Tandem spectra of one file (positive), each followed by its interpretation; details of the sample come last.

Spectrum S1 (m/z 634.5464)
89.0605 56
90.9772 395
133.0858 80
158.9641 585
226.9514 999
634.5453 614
Reads as inorganic or metal-containing ion. Elutes at 1562 s.

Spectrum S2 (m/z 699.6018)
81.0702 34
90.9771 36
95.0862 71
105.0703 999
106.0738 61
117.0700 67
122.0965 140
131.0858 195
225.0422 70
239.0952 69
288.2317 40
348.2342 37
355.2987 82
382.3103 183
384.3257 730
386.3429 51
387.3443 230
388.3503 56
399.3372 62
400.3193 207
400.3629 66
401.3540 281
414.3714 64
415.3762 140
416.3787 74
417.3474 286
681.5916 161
Ion formula probably C44H79N2O4+. Elutes at 1563 s.
Chance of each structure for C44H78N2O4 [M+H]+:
CCCCCCC(O)CC=CCCCCCCCC(=O)NCc1cccc(CNC(=O)CCCCCCCCCCC(O)CCCCCC)c1 (in silico) 15%
something else 85%
Assigned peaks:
401.3540: C26H45N2O+
399.3372: C26H43N2O+
386.3429: C26H44NO+
131.0858: C10H11+
122.0965: C8H12N+
117.0700: C9H9+
105.0703: C8H9+
95.0862: C7H11+

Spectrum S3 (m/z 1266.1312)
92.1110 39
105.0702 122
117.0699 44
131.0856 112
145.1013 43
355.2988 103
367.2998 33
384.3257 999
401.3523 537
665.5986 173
By mass alone: 131.0856 C10H11+, 105.0702 C8H9+. Elutes at 1564 s.

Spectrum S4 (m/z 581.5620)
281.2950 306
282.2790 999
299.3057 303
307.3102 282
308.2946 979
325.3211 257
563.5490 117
Ion C36H73N2O3+, likely [M+H]+ of C36H72N2O3; structure open. Elutes at 1564 s.

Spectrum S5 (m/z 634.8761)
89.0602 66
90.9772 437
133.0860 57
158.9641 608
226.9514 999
Reads as inorganic or metal-containing ion. Elutes at 1564 s.

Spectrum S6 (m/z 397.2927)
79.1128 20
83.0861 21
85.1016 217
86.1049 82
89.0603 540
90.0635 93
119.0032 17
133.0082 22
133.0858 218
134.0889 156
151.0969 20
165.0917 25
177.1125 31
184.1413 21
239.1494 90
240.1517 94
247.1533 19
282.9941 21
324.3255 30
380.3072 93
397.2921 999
By mass alone: 89.0603 C4H9O2+, 85.1016 C6H13+. Elutes at 1565 s.

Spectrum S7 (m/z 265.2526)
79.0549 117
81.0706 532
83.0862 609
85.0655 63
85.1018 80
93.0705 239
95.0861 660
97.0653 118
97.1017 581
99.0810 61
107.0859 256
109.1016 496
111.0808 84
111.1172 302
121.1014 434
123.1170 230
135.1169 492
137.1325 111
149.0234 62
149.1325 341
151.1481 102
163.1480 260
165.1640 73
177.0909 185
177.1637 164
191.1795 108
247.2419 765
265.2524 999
The ion is C18H33O+. Likely class: Fatty Acyls. Elutes at 1565 s.
Assigned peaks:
265.2524: C18H33O+ precursor
191.1795: C14H23+ (C4H10O lost)
177.1637: C13H21+ (C5H12O lost)
165.1640: C12H21+
163.1480: C12H19+
151.1481: C11H19+
149.1325: C11H17+
137.1325: C10H17+
135.1169: C10H15+
123.1170: C9H15+
121.1014: C9H13+
111.1172: C8H15+
111.0808: C7H11O+
109.1016: C8H13+
107.0859: C8H11+
99.0810: C6H11O+
97.1017: C7H13+
97.0653: C6H9O+
95.0861: C7H11+
93.0705: C7H9+
85.1018: C6H13+
85.0655: C5H9O+
83.0862: C6H11+
81.0706: C6H9+
79.0549: C6H7+

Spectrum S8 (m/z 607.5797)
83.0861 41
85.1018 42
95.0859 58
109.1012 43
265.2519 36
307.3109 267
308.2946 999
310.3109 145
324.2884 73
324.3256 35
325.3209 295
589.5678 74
Ion C38H75N2O3+, likely [M+H]+ of C38H74N2O3; structure open. Elutes at 1571 s.

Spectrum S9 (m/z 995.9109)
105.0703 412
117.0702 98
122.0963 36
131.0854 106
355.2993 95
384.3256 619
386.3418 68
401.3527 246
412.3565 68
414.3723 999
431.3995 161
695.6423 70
By mass alone: 117.0702 C9H9+, 105.0703 C8H9+. Elutes at 1573 s.

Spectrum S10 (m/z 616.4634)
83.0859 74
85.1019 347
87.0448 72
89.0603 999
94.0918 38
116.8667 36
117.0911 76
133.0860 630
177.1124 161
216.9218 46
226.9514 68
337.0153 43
[M+NH4]+ of C30H62O11; a weak lead is CCCCCCCCCCOCCOCCOCCOCCOCCOCCOCCOCCOCCOCCO or something close to it. Likely class: Organooxygen compounds. Elutes at 1575 s.
Chance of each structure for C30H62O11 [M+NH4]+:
CCCCCCCCCCOCCOCCOCCOCCOCCOCCOCCOCCOCCOCCO 37%
something else 63%
Assigned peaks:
177.1124: C8H17O4+
133.0860: C6H13O3+
117.0911: C6H13O2+
89.0603: C4H9O2+
87.0448: C4H7O2+
85.1019: C6H13+
83.0859: C6H11+

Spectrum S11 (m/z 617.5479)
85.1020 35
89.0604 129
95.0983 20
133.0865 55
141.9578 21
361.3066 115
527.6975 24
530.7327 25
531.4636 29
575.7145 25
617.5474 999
By mass alone: 133.0865 C6H13O3+, 89.0604 C4H9O2+, 85.1020 C6H13+. Elutes at 1575 s.

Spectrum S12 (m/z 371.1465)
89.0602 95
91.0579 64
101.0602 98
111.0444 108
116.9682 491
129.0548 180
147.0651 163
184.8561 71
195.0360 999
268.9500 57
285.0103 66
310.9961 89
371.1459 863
Reads as metal adduct ion. Elutes at 1577 s.

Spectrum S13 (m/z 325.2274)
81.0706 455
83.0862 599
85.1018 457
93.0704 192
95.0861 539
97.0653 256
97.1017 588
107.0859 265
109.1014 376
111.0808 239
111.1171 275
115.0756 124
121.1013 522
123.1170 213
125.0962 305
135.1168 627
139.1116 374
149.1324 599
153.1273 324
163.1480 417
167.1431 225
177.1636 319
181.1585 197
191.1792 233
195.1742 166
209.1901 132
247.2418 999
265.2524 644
The ion is C21H29N2O+. Elutes at 1577 s.
Assigned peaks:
209.1901: C14H25O+
195.1742: C13H23O+
191.1792: C14H23+
181.1585: C12H21O+
177.1636: C13H21+
167.1431: C11H19O+
163.1480: C12H19+
153.1273: C10H17O+
149.1324: C11H17+
139.1116: C9H15O+
135.1168: C10H15+
125.0962: C8H13O+
123.1170: C9H15+
121.1013: C9H13+
111.1171: C8H15+
111.0808: C7H11O+
109.1014: C8H13+
107.0859: C8H11+
97.1017: C7H13+
97.0653: C6H9O+
95.0861: C7H11+
93.0704: C7H9+
85.1018: C6H13+
83.0862: C6H11+
81.0706: C6H9+

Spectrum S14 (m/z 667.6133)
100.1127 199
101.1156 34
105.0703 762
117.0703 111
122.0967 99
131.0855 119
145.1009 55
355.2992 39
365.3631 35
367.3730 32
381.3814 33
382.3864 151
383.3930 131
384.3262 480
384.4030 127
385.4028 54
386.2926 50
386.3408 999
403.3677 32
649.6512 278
By mass alone: 131.0855 C10H11+, 122.0967 C8H12N+, 117.0703 C9H9+, 105.0703 C8H9+, 100.1127 C6H14N+. Elutes at 1578 s.

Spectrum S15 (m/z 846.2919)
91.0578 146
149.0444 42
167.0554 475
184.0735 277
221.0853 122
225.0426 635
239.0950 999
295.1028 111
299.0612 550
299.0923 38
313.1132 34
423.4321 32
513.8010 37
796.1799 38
Reads as siloxane background ion. Elutes at 1578 s.

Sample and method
Species: Homo sapiens
Instrument: Exactive (Thermo Scientific)
Treatment: untreated control
Extract: chloroform/methanol
Strain: HepG2
Material: hepatoma cells
Study: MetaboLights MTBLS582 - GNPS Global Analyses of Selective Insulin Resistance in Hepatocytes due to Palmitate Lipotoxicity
